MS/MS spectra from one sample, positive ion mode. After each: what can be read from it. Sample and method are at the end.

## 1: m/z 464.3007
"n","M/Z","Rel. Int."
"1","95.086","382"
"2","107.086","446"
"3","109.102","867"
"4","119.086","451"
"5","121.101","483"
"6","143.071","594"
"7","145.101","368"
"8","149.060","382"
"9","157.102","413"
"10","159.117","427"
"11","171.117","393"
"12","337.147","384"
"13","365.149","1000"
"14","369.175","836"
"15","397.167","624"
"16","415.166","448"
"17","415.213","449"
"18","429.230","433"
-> Best ion formula, uncertain: C26H42NO6+. Estimated probability 0.83. RT 573 s.
Fragment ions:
- m/z 171.117 C13H15+
- m/z 159.117 C12H15+
- m/z 157.102 C12H13+
- m/z 149.060 C9H9O2+
- m/z 145.101 C11H13+
- m/z 143.071 C7H11O3+
- m/z 121.101 C9H13+
- m/z 119.086 C9H11+
- m/z 109.102 C8H13+
- m/z 107.086 C8H11+
- m/z 95.086 C7H11+

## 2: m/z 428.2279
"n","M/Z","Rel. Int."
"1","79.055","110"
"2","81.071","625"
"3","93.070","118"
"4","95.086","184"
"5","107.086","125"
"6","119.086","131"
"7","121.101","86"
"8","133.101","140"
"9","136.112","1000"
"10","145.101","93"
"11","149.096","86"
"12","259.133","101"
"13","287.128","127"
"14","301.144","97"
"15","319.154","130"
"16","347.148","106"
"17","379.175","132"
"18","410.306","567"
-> Best ion formula, uncertain: C21H34NO8+. Estimated probability 0.66. RT 574 s.
Fragment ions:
- m/z 379.175 C20H27O7+ (loss of CH7NO)
- m/z 301.144 C18H21O4+
- m/z 149.096 C10H13O+
- m/z 145.101 C11H13+
- m/z 133.101 C10H13+
- m/z 121.101 C9H13+
- m/z 119.086 C9H11+
- m/z 107.086 C8H11+
- m/z 95.086 C7H11+
- m/z 93.070 C7H9+
- m/z 81.071 C6H9+
- m/z 79.055 C6H7+

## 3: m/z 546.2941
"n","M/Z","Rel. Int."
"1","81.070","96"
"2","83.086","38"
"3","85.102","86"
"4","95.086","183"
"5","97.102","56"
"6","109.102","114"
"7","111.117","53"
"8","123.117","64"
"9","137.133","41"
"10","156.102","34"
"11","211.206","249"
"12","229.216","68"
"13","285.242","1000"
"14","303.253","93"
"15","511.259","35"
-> A weak lead: SQMG 14:0, C23H44O11S, [M+NH4]+. Estimated probability 0.67. RT 575 s.
Fragment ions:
- m/z 285.242 C17H33O3+
- m/z 229.216 C14H29O2+
- m/z 211.206 C14H27O+
- m/z 137.133 C10H17+
- m/z 123.117 C9H15+
- m/z 111.117 C8H15+
- m/z 109.102 C8H13+
- m/z 97.102 C7H13+
- m/z 95.086 C7H11+
- m/z 85.102 C6H13+
- m/z 81.070 C6H9+

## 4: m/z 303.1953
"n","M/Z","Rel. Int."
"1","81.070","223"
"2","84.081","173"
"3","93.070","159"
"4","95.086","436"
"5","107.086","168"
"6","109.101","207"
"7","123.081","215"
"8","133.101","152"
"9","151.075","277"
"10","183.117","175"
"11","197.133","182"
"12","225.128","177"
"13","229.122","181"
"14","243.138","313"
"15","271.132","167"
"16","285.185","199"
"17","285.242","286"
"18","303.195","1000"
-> Neutral losses: H2O to 285.185. Low-mass fragments fit 133.101 C10H13+, 123.081 C8H11O+, 109.101 C8H13+, 107.086 C8H11+, 95.086 C7H11+, 93.070 C7H9+, 84.081 C5H10N+, 81.070 C6H9+. RT 576 s.

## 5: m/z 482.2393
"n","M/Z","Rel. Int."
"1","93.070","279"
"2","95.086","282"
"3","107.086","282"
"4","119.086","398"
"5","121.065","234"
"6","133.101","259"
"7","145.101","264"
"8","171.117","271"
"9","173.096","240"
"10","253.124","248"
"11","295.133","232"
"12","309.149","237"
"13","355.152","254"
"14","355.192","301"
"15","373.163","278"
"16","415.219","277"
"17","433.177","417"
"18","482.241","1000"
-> Ion C24H36NO9+, likely [M+NH4]+ of C24H32O9; structure open. A better scan would help confirm this. Estimated probability 0.87. RT 577 s.
Fragment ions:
- m/z 482.241 C24H36NO9+ (precursor)
- m/z 355.192 C22H27O4+
- m/z 253.124 C17H17O2+
- m/z 173.096 C12H13O+
- m/z 171.117 C13H15+
- m/z 145.101 C11H13+
- m/z 133.101 C10H13+
- m/z 121.065 C8H9O+
- m/z 119.086 C9H11+
- m/z 107.086 C8H11+
- m/z 95.086 C7H11+
- m/z 93.070 C7H9+

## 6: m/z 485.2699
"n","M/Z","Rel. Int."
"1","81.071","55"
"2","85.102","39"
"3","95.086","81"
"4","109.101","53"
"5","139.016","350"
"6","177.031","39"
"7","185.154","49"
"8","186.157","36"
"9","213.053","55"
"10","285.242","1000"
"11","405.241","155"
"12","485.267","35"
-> Low-mass fragments fit 109.101 C8H13+, 95.086 C7H11+, 81.071 C6H9+. RT 583 s.

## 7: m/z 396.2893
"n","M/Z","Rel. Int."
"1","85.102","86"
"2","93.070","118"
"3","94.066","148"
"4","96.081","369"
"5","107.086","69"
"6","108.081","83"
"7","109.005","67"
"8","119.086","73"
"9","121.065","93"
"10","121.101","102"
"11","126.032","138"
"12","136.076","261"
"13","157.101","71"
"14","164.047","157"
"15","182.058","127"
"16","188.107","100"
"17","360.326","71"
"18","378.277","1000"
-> The ion is C26H38NO2+. RT 583 s.

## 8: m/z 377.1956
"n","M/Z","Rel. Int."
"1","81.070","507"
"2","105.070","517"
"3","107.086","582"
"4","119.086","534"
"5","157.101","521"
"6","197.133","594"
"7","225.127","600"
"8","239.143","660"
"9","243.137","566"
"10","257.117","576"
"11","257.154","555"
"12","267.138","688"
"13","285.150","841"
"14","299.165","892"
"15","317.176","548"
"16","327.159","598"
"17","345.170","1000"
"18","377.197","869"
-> Ion C21H29O6+, likely [M+H]+ of C21H28O6; structure open. Class: Prenol lipids. Estimated probability 0.86. RT 584 s.
Fragment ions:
- m/z 377.197 C21H29O6+ (precursor)
- m/z 345.170 C20H25O5+ (loss of CH4O)
- m/z 327.159 C20H23O4+ (loss of CH6O2)
- m/z 317.176 C19H25O4+ (loss of C2H4O2)
- m/z 299.165 C19H23O3+ (loss of C2H6O3)
- m/z 285.150 C18H21O3+ (loss of C3H8O3)
- m/z 267.138 C18H19O2+
- m/z 257.154 C17H21O2+
- m/z 239.143 C17H19O+
- m/z 225.127 C16H17O+
- m/z 197.133 C15H17+
- m/z 157.101 C12H13+
- m/z 119.086 C9H11+
- m/z 107.086 C8H11+
- m/z 105.070 C8H9+
- m/z 81.070 C6H9+

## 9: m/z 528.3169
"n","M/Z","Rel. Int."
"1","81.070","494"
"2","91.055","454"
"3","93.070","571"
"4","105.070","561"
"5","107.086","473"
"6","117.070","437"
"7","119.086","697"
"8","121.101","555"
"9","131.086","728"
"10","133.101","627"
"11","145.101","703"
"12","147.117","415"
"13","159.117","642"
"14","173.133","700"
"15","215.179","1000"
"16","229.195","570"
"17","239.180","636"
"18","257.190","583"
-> Best ion formula, uncertain: C27H46NO9+. Estimated probability 0.60. RT 586 s.
Fragment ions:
- m/z 257.190 C18H25O+
- m/z 239.180 C18H23+
- m/z 229.195 C17H25+
- m/z 215.179 C16H23+
- m/z 173.133 C13H17+
- m/z 159.117 C12H15+
- m/z 147.117 C11H15+
- m/z 145.101 C11H13+
- m/z 133.101 C10H13+
- m/z 131.086 C10H11+
- m/z 121.101 C9H13+
- m/z 119.086 C9H11+
- m/z 117.070 C9H9+
- m/z 107.086 C8H11+
- m/z 105.070 C8H9+
- m/z 93.070 C7H9+
- m/z 91.055 C7H7+
- m/z 81.070 C6H9+

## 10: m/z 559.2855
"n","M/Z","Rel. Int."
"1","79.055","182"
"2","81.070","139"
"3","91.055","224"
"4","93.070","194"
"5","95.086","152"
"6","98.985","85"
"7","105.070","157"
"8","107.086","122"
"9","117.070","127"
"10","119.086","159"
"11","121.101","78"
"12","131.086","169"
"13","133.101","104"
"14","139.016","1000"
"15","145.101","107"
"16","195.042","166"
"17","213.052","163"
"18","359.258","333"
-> Best ion formula, uncertain: C28H48O7PS+. Estimated probability 0.85. RT 586 s.
Fragment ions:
- m/z 213.052 C6H14O6P+
- m/z 195.042 C6H12O5P+
- m/z 145.101 C11H13+
- m/z 139.016 C3H8O4P+
- m/z 133.101 C10H13+
- m/z 131.086 C10H11+
- m/z 121.101 C9H13+
- m/z 119.086 C9H11+
- m/z 117.070 C9H9+
- m/z 107.086 C8H11+
- m/z 105.070 C8H9+
- m/z 98.985 H4O4P+
- m/z 95.086 C7H11+
- m/z 93.070 C7H9+
- m/z 91.055 C7H7+
- m/z 81.070 C6H9+
- m/z 79.055 C6H7+

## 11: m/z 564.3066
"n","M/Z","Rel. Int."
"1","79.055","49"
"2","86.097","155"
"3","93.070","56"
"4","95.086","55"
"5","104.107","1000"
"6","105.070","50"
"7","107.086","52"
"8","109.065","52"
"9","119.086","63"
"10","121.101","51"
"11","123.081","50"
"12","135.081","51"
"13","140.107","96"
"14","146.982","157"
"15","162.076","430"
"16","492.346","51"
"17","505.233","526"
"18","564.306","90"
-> Likely the lipid LPC 20:5 (C28H48NO7P, [M+Na]+). Estimated probability 0.70. RT 586 s.
Fragment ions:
- m/z 564.306 C28H48NNaO7P+ (precursor)
- m/z 505.233 C25H39NaO7P+ (loss of C3H9N)
- m/z 162.076 C6H12NO4+
- m/z 146.982 C2H5NaO4P+
- m/z 140.107 C8H14NO+
- m/z 135.081 C9H11O+
- m/z 123.081 C8H11O+
- m/z 121.101 C9H13+
- m/z 119.086 C9H11+
- m/z 109.065 C7H9O+
- m/z 107.086 C8H11+
- m/z 105.070 C8H9+
- m/z 104.107 C5H14NO+
- m/z 95.086 C7H11+
- m/z 93.070 C7H9+
- m/z 86.097 C5H12N+
- m/z 79.055 C6H7+

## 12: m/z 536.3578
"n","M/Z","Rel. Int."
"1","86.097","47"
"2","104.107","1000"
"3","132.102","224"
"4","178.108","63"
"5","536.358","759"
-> Best ion formula, uncertain: C30H50NO7+. A better scan would help confirm this. Estimated probability 0.85. RT 587 s.
Fragment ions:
- m/z 536.358 C30H50NO7+ (precursor)
- m/z 178.108 C7H16NO4+
- m/z 132.102 C6H14NO2+
- m/z 104.107 C5H14NO+
- m/z 86.097 C5H12N+

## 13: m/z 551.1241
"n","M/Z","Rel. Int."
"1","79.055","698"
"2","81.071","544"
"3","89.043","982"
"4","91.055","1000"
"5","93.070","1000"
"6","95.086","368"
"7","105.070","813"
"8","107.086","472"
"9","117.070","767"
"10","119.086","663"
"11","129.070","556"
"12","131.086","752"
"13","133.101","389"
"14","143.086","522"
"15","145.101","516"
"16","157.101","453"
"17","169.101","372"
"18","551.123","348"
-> Low-mass fragments fit 169.101 C13H13+, 157.101 C12H13+, 145.101 C11H13+, 143.086 C11H11+, 133.101 C10H13+, 131.086 C10H11+, 129.070 C10H9+, 119.086 C9H11+, 117.070 C9H9+, 107.086 C8H11+, 105.070 C8H9+, 95.086 C7H11+, 93.070 C7H9+, 91.055 C7H7+, 81.071 C6H9+, 79.055 C6H7+. RT 588 s.

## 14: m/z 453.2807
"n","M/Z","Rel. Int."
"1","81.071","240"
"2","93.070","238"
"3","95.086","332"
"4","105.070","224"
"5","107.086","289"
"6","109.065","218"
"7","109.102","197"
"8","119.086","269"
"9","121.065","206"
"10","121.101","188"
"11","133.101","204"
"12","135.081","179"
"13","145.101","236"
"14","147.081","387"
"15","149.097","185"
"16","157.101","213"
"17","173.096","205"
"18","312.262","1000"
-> Best ion formula, uncertain: C21H43NO7P+. What was isolated is the M+1 isotope of that ion. Estimated probability 0.58. RT 590 s.

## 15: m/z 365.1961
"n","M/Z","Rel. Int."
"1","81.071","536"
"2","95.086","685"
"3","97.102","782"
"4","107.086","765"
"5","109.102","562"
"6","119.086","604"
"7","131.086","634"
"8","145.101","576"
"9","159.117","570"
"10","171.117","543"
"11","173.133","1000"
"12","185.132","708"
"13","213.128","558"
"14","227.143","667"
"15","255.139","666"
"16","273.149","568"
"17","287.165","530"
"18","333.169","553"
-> Ion C20H29O6+, likely [M+H]+ of C20H28O6; structure open. Estimated probability 0.83. RT 590 s.
Fragment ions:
- m/z 287.165 C18H23O3+ (loss of C2H6O3)
- m/z 273.149 C17H21O3+ (loss of C3H8O3)
- m/z 255.139 C17H19O2+
- m/z 227.143 C16H19O+
- m/z 213.128 C15H17O+
- m/z 185.132 C14H17+
- m/z 173.133 C13H17+
- m/z 171.117 C13H15+
- m/z 159.117 C12H15+
- m/z 145.101 C11H13+
- m/z 131.086 C10H11+
- m/z 119.086 C9H11+
- m/z 109.102 C8H13+
- m/z 107.086 C8H11+
- m/z 97.102 C7H13+
- m/z 95.086 C7H11+
- m/z 81.071 C6H9+
Structure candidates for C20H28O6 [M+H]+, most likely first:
- COC(=O)C1(C)CCCC2(C)C(CCC3=CC(=O)OC3)OC(=O)CCC12 (8%)
- COC(=O)C(C)=CC12CC3(C)CC(C(=O)OC)(C1)CC(C(=O)OC)(C3)C2 (4%)
- not listed (88%)

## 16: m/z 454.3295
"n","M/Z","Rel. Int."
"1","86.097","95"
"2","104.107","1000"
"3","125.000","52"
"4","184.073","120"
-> Likely the lipid LPC O-14:0 (C22H48NO6P, [M+H]+). Estimated probability 0.73. RT 591 s.
Fragment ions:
- m/z 184.073 C5H15NO4P+
- m/z 125.000 C2H6O4P+
- m/z 104.107 C5H14NO+
- m/z 86.097 C5H12N+

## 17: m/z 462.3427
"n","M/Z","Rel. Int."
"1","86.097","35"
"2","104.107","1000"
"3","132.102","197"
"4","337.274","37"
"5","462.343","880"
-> Tentatively LDGCC 14:0, CCCCCCCCCCCCCC(=O)OCC(O)COC(OCC[N+](C)(C)C)C(=O)[O-] or a related isomer (C24H47NO7, [M+H]+). Estimated probability 0.63. RT 592 s.
Fragment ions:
- m/z 462.343 C24H48NO7+ (precursor)
- m/z 132.102 C6H14NO2+
- m/z 104.107 C5H14NO+
Structure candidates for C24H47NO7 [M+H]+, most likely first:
- LDGCC 14:0, CCCCCCCCCCCCCC(=O)OCC(O)COC(OCC[N+](C)(C)C)C(=O)[O-] (63%)
- not listed (37%)

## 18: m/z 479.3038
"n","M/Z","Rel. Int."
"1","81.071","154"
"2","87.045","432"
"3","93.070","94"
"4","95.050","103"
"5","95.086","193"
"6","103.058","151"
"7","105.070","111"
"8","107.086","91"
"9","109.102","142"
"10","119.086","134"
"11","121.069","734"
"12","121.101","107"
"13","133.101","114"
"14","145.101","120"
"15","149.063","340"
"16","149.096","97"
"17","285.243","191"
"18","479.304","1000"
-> Best ion formula, uncertain: C23H44NO9+. What was isolated is the M+1 isotope of that ion. Estimated probability 0.51. RT 592 s.

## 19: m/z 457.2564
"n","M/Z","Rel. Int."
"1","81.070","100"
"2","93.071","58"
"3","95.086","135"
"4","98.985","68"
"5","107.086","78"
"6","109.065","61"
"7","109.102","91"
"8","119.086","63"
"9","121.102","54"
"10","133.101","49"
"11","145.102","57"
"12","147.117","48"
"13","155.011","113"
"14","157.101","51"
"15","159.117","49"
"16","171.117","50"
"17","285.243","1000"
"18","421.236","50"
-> Likely the lipid LPG 14:0 (C20H41O9P, [M+H]+). Estimated probability 0.84. RT 593 s.
Fragment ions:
- m/z 421.236 C20H38O7P+ (loss of 2 H2O)
- m/z 285.243 C17H33O3+
- m/z 171.117 C13H15+
- m/z 159.117 C12H15+
- m/z 157.101 C12H13+
- m/z 155.011 C3H8O5P+
- m/z 147.117 C11H15+
- m/z 145.102 C11H13+
- m/z 133.101 C10H13+
- m/z 121.102 C9H13+
- m/z 119.086 C9H11+
- m/z 109.102 C8H13+
- m/z 109.065 C7H9O+
- m/z 107.086 C8H11+
- m/z 98.985 H4O4P+
- m/z 95.086 C7H11+
- m/z 93.071 C7H9+
- m/z 81.070 C6H9+

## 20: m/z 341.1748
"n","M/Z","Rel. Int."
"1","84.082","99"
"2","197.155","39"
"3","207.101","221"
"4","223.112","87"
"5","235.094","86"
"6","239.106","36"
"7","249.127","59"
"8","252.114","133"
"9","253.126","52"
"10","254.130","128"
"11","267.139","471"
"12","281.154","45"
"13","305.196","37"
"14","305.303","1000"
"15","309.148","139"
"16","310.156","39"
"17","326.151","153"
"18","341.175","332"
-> The ion is C21H25O4+. A better scan would help confirm this. RT 595 s.

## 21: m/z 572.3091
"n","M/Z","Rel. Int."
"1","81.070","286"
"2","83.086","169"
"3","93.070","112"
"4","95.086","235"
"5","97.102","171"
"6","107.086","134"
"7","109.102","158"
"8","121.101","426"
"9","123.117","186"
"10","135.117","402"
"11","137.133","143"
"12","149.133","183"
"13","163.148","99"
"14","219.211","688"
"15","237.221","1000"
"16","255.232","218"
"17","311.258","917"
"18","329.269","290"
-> Likely the lipid SQMG 16:1 (C25H46O11S, [M+NH4]+). Estimated probability 0.79. RT 596 s.
Fragment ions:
- m/z 329.269 C19H37O4+
- m/z 255.232 C16H31O2+
- m/z 237.221 C16H29O+
- m/z 219.211 C16H27+
- m/z 163.148 C12H19+
- m/z 149.133 C11H17+
- m/z 137.133 C10H17+
- m/z 135.117 C10H15+
- m/z 123.117 C9H15+
- m/z 121.101 C9H13+
- m/z 109.102 C8H13+
- m/z 107.086 C8H11+
- m/z 97.102 C7H13+
- m/z 95.086 C7H11+
- m/z 93.070 C7H9+
- m/z 83.086 C6H11+
- m/z 81.070 C6H9+

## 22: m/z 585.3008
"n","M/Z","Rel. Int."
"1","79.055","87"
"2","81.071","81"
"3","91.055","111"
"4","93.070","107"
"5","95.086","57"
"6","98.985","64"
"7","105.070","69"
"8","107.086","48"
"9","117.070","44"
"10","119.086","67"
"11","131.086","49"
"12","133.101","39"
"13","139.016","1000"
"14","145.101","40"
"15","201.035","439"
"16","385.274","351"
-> Best ion formula, uncertain: C29H47NO9P+. What was isolated is the M+1 isotope of that ion. Estimated probability 0.78. RT 597 s.

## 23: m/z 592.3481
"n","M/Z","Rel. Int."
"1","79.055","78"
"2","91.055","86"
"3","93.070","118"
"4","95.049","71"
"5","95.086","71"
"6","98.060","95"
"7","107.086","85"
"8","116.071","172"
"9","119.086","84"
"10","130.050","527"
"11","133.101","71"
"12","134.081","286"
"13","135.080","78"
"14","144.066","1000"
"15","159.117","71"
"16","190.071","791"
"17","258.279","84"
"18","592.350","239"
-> Best ion formula, uncertain: C32H50NO9+. A better scan would help confirm this. Estimated probability 0.81. RT 597 s.
Fragment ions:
- m/z 592.350 C32H50NO9+ (precursor)
- m/z 258.279 C16H36NO+
- m/z 190.071 C7H12NO5+
- m/z 159.117 C12H15+
- m/z 144.066 C6H10NO3+
- m/z 135.080 C9H11O+
- m/z 134.081 C5H12NO3+
- m/z 133.101 C10H13+
- m/z 130.050 C5H8NO3+
- m/z 119.086 C9H11+
- m/z 116.071 C5H10NO2+
- m/z 107.086 C8H11+
- m/z 98.060 C5H8NO+
- m/z 95.086 C7H11+
- m/z 95.049 C6H7O+
- m/z 93.070 C7H9+
- m/z 91.055 C7H7+
- m/z 79.055 C6H7+

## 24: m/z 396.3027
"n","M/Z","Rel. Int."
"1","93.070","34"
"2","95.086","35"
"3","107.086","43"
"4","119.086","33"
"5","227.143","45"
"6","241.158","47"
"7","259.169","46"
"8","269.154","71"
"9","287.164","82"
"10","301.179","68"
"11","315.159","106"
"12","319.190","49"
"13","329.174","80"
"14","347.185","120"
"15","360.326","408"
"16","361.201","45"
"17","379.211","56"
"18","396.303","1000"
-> Low-mass fragments fit 119.086 C9H11+, 107.086 C8H11+, 95.086 C7H11+, 93.070 C7H9+. RT 600 s.

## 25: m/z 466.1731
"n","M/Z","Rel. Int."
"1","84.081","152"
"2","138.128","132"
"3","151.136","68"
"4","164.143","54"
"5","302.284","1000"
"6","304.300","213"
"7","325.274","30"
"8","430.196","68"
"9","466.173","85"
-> Low-mass fragments fit 164.143 C11H18N+, 138.128 C9H16N+, 84.081 C5H10N+. RT 600 s.

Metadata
Source given for the study: environmental samples
Mass spectrometer: Q Exactive
Study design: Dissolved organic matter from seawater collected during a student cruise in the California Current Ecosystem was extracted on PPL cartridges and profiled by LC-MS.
Material: seawater dissolved organic matter
Extract: solid-phase extraction, PPL cartridge
Setting: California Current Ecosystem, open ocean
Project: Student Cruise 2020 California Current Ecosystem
